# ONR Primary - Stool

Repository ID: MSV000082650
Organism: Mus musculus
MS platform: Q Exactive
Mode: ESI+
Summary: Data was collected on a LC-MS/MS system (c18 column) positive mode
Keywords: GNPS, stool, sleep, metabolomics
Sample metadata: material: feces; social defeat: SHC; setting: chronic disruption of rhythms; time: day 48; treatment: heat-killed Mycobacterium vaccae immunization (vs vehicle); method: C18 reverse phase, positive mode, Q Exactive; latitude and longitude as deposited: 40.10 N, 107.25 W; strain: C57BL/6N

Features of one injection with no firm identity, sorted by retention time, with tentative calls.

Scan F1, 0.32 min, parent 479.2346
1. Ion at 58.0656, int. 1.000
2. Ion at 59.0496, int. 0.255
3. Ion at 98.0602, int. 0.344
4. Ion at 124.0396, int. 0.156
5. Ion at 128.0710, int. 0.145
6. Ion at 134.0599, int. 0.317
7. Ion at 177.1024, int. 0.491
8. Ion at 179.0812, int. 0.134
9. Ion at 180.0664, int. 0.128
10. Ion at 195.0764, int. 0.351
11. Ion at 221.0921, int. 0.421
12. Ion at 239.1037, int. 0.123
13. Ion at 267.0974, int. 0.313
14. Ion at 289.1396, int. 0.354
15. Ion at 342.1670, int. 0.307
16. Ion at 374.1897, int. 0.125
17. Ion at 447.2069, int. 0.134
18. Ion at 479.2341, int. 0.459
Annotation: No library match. Ranked ion formulas (unconfirmed): C19H35N4O10+ (94% of fragment height). Small ions: 128.0710 C6H10NO2+, 124.0396 C6H6NO2+, 98.0602 C5H8NO+, 59.0496 C3H7O+, 58.0656 C3H8N+.

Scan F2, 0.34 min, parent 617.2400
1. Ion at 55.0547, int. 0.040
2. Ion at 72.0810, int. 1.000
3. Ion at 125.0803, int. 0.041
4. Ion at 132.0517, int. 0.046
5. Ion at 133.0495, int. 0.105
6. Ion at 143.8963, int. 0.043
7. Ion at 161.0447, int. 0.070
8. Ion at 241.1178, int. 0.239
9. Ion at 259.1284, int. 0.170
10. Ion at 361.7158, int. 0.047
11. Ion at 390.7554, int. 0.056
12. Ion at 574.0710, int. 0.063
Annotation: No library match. Formula: undetermined. Small ions: 161.0447 C6H9O5+, 72.0810 C4H10N+.

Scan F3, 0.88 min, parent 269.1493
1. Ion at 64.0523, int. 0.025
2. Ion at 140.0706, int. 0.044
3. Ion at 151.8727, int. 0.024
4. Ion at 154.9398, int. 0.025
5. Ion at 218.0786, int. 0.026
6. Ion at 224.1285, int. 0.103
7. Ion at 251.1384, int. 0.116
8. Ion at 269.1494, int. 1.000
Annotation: C13H21N2O4+; most likely C13H20N2O4 as [M+H]+. No structure assigned.
Fragment ions: m/z 269.1494 precursor | m/z 251.1384 C13H19N2O3+ loss of H2O | m/z 224.1285 C12H18NO3+ loss of CH3NO | m/z 140.0706 C7H10NO2+

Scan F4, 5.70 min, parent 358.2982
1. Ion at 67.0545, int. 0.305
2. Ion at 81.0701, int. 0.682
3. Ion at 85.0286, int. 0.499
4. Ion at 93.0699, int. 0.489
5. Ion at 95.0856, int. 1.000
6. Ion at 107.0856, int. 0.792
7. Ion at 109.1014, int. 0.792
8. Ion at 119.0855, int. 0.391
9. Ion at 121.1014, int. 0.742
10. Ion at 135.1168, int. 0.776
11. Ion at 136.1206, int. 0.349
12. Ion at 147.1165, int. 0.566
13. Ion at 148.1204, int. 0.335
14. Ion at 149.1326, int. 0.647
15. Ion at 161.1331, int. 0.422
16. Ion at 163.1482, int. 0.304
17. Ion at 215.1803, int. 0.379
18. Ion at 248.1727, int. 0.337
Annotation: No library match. Formula: undetermined. Small ions: 149.1326 C11H17+, 147.1165 C11H15+, 135.1168 C10H15+, 121.1014 C9H13+, 119.0855 C9H11+, 109.1014 C8H13+, 107.0856 C8H11+, 95.0856 C7H11+, 93.0699 C7H9+, 85.0286 C4H5O2+, 81.0701 C6H9+, 67.0545 C5H7+.

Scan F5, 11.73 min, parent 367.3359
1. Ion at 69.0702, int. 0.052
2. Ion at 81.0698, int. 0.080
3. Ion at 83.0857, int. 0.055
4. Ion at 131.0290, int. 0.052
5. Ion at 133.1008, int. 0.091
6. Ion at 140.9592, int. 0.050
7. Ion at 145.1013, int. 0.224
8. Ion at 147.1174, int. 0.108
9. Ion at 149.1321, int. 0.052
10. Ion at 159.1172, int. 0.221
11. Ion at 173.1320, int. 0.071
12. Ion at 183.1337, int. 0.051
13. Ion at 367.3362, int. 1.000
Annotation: [M+H-2H2O]+ of C27H46O2; a weak lead is 4beta-hydroxy-cholesterol (LMST01010014), CC(C)CCCC(C)C1CCC2C3CC=C4C(O)C(O)CCC4(C)C3CCC12C or something close to it. Class: Steroids and steroid derivatives.
Structure candidates, most likely first: 7alpha-Hydroxycholesterol, CC(C)CCCC(C)C1CCC2C3C(O)C=C4CC(O)CCC4(C)C3CCC12C as [M+H-2H2O]+: 23% | 4beta-hydroxy-cholesterol (LMST01010014), CC(C)CCCC(C)C1CCC2C3CC=C4C(O)C(O)CCC4(C)C3CCC12C as [M+H-2H2O]+: 9% | 20S-Hydroxycholesterol, CC(C)CCCC(C)(O)C1CCC2C3CC=C4CC(O)CCC4(C)C3CCC21C as [M+H-2H2O]+: 6% | Previtamin D3, CC1=C(C=CC2=CCCC3(C)C2CCC3C(C)CCCC(C)C)CC(O)CC1 as [M+H-H2O]+: 4% | CC(C)CCCC(C)C1CCC2C3CC=C4CC(O)CCC4(C)C3C(O)CC12C as [M+H-2H2O]+: 4% | other: 54%
Fragment ions: m/z 367.3362 precursor | m/z 173.1320 C13H17+ | m/z 159.1172 C12H15+ | m/z 149.1321 C11H17+ | m/z 147.1174 C11H15+ | m/z 145.1013 C11H13+ | m/z 133.1008 C10H13+ | m/z 83.0857 C6H11+ | m/z 81.0698 C6H9+ | m/z 69.0702 C5H9+
